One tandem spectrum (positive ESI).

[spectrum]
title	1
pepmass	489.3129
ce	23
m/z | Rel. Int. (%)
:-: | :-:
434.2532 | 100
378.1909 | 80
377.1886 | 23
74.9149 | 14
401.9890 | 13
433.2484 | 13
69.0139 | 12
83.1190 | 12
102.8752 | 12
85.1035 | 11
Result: Tentative composition C29H46O4P+. This scan alone may not settle the call. Much of the strong signal is not assigned to this ion. The spectrum may be mixed. tR 362 s.

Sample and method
Organism or sample type: Homo sapiens
Mass spectrometer: Thermo Orbitrap Exploris 240
Sample metadata: time: 48 hours post infection; treatment: HCMV infection (TB40/E-GFP); material: cultured fibroblast cells; strain: HFF-hTERT fibroblasts; chromatography: Reversed phase; Phenomenex Kinetex C18 (100 x 2.1mm,2.6um)
Study: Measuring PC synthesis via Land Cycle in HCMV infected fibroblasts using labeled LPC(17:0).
